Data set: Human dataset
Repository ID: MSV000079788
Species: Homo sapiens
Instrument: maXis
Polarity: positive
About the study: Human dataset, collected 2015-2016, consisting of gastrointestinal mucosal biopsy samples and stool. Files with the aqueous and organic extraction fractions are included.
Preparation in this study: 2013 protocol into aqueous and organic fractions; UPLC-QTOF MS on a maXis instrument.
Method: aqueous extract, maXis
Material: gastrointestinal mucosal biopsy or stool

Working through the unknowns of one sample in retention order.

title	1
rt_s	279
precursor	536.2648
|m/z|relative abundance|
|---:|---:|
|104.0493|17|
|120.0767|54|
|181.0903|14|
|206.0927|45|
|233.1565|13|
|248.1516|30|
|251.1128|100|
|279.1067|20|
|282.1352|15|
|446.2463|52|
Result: Tentative composition C26H43NNaO7S+. The call may need more than this one scan. (p = 0.61).
Peaks: 104.0493: C7H6N+; 233.1565: C12H25O2S+; 251.1128: C10H19O7+; 282.1352: C11H24NO5S+

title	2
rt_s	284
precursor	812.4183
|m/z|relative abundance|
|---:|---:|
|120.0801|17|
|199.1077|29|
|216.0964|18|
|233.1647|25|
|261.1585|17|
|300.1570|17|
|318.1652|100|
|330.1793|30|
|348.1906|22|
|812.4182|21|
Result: Tentative composition C40H58N7O11+. (p = 0.69).
Candidates for C40H57N7O11 [M+H]+, with the chance of each: CC(C)CC(NC(=O)C(N)Cc1ccccc1)C(=O)NC(CO)C(=O)NC(Cc1ccccc1)C(=O)N1CCCC1C(=O)NC(C(=O)NC(C(=O)O)C(C)O)C(C)O (in silico), p=0.13; other, p=0.87
Peaks: 199.1077: C9H15N2O3+; 233.1647: C14H21N2O+; 261.1585: C15H21N2O2+; 330.1793: C18H24N3O3+; 812.4182: precursor

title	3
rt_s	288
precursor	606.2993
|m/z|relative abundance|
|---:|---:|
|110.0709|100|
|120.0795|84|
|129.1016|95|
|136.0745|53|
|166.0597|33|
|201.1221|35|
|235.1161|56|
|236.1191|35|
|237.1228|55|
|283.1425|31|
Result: Formula: undetermined. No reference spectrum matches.

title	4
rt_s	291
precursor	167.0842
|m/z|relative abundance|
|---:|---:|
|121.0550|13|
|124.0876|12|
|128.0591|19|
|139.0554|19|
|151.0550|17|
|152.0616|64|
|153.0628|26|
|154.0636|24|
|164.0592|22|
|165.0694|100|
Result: Tentative composition C13H11+.

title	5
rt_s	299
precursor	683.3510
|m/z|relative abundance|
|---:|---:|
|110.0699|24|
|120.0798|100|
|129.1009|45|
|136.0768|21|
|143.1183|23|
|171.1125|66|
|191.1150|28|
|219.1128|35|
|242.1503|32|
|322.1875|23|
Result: Small ions: 143.1183 C7H15N2O+. Formula: undetermined. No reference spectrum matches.

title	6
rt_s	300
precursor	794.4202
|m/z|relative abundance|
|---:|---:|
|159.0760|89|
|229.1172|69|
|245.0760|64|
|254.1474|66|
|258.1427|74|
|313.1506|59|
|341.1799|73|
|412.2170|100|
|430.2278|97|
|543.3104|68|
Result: Formula: undetermined. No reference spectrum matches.

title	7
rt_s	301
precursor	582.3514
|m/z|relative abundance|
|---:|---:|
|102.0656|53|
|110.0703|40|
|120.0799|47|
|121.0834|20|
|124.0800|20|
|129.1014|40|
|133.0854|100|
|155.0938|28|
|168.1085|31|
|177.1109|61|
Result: Formula: undetermined. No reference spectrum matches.

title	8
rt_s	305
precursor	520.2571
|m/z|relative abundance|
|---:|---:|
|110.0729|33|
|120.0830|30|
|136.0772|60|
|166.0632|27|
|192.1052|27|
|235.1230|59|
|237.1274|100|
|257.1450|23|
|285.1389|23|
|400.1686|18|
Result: Ranked ion formulas (unconfirmed): C24H42NO9S+ (score 0.08, explains 89%). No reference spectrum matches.

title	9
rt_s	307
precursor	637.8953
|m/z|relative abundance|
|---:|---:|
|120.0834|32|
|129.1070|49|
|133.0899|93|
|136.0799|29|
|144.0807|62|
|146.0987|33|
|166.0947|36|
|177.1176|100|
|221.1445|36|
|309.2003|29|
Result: Small ions: 144.0807 C10H10N+. Formula: undetermined. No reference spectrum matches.

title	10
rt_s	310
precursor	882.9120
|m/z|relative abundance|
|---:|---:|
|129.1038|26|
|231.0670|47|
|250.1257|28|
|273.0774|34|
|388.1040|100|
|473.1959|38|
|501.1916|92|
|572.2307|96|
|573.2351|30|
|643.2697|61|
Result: Formula: undetermined. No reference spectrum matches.

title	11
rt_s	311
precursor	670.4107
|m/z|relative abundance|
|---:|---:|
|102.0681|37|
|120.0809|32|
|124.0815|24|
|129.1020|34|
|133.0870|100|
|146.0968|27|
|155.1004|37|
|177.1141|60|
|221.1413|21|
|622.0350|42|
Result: Small ions: 146.0968 C10H12N+. Formula: undetermined. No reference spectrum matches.

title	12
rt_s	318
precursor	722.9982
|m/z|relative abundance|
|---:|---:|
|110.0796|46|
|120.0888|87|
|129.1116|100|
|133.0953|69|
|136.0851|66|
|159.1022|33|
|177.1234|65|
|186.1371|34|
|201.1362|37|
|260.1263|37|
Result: Small ions: 133.0953 C5H13N2O2+. Formula: undetermined. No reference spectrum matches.

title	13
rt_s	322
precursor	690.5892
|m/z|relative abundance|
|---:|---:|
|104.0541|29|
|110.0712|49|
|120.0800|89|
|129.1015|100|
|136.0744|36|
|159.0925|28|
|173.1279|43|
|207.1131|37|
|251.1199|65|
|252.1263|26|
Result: Formula: undetermined. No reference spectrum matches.

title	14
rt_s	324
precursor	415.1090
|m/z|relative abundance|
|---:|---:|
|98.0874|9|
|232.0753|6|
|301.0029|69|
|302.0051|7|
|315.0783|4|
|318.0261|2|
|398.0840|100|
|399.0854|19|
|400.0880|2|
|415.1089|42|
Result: Ranked ion formulas (unconfirmed): C15H19N4O10+ (score 0.66, explains 80%); C16H23N4O5S2+ (score 0.27, explains 82%). The first would be C15H18N4O10 as [M+H]+. Assuming C15H19N4O10+: assigned ions: 398.0840 C15H16N3O10+, 301.0029 C8H5N4O9+. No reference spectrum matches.

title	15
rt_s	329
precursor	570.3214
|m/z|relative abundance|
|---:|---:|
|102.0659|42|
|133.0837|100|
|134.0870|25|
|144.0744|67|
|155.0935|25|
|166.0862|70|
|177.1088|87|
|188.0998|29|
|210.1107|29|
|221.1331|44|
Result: Formula: undetermined. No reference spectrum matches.

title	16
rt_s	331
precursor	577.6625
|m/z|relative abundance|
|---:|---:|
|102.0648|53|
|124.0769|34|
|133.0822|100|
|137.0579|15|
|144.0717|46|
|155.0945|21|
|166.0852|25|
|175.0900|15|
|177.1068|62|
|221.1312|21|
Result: Small ions: 102.0648 C3H8N3O+. Formula: undetermined. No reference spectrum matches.

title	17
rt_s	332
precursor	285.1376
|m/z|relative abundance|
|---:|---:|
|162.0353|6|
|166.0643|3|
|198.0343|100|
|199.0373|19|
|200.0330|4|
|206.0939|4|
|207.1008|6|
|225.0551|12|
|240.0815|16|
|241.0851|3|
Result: Ranked ion formulas (unconfirmed): C20H17N2+ (score 0.46, explains 47%). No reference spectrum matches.

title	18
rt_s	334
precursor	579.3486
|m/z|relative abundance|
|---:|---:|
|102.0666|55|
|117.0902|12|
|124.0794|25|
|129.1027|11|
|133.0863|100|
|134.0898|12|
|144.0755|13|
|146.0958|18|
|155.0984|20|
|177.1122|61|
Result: Small ions: 146.0958 C10H12N+. Formula: undetermined. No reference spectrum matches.

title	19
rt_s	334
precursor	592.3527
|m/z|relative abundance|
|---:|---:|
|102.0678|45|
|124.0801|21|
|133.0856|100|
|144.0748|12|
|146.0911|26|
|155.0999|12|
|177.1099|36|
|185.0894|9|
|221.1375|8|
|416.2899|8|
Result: Small ions: 144.0748 C5H10N3O2+. Formula: undetermined. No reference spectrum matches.

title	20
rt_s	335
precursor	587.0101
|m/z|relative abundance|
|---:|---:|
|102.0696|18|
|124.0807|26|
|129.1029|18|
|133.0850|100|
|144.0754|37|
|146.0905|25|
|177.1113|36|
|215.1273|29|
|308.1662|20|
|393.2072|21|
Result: Small ions: 146.0905 C5H12N3O2+. Formula: undetermined. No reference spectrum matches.

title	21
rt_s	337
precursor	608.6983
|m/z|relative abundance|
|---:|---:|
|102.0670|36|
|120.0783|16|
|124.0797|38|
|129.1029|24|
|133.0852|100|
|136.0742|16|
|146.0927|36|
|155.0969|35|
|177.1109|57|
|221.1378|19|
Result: Formula: undetermined. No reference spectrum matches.

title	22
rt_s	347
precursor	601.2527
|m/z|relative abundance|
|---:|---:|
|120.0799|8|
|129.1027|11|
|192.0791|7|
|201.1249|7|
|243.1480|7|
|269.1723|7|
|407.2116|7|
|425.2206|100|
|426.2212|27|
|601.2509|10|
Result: Precursor loses C6H8O6 to 425.2206. Formula: undetermined. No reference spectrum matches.

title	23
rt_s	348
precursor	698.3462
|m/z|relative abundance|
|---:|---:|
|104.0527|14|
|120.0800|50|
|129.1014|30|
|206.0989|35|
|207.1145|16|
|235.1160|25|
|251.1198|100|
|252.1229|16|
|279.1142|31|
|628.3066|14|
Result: Formula: undetermined. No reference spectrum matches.

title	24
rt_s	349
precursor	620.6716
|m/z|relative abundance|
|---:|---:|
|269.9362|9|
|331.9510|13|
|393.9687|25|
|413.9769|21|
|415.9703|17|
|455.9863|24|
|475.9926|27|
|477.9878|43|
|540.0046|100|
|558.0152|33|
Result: Likely inorganic or metal-containing ion. (p = 0.80)

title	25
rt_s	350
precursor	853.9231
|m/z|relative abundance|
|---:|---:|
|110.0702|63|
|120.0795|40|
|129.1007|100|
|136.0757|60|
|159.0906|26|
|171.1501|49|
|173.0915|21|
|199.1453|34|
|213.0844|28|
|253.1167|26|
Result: Formula: undetermined. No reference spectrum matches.

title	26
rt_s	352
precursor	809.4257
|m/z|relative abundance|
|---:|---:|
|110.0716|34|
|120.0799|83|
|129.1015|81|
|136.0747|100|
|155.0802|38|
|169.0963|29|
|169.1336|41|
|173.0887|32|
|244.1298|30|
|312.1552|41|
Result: Small ions: 169.1336 C9H17N2O+. Formula: undetermined. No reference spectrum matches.

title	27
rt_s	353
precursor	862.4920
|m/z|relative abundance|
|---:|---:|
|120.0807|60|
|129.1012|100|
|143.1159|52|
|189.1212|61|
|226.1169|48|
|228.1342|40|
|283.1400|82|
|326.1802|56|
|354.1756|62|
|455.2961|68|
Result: Formula: undetermined. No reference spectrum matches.

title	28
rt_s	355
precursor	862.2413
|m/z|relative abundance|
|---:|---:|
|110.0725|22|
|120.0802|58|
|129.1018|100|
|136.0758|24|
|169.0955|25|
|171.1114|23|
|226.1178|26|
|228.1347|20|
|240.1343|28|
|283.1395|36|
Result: Small ions: 136.0758 C8H10NO+. Commonly read as 136.0758 (tyrosine immonium), though other structures fit. Formula: undetermined. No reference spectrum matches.

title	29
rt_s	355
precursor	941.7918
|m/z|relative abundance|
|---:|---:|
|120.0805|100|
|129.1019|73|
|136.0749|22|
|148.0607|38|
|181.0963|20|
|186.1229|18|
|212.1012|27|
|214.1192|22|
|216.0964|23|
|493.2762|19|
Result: Formula: undetermined. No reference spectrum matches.

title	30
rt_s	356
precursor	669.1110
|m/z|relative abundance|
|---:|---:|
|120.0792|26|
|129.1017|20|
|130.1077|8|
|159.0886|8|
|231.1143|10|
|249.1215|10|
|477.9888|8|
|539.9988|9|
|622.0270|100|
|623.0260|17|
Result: Formula: undetermined. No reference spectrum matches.

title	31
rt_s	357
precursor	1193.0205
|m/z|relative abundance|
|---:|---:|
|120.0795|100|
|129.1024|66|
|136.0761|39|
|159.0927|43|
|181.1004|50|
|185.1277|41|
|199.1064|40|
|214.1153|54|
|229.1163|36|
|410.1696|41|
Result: Small ions: 136.0761 C8H10NO+. Commonly read as 136.0761 (tyrosine immonium), though other structures fit. Formula: undetermined. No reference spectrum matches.

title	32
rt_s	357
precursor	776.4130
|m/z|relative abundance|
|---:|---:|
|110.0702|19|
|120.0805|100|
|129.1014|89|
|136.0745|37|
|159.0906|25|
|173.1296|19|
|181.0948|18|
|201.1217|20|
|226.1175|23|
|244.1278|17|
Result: Formula: undetermined. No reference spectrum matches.

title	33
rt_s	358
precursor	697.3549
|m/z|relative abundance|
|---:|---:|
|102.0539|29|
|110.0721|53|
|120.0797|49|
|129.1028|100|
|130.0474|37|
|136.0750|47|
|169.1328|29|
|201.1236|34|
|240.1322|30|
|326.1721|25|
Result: Small ions: 102.0539 C4H8NO2+. Formula: undetermined. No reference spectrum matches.

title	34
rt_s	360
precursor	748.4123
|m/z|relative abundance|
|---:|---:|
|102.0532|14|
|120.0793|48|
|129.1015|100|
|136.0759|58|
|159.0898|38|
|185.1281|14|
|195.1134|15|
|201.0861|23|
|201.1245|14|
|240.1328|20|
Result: Small ions: 136.0759 C8H10NO+, 102.0532 C4H8NO2+. Commonly read as 136.0759 (tyrosine immonium), though other structures fit. Formula: undetermined. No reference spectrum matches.
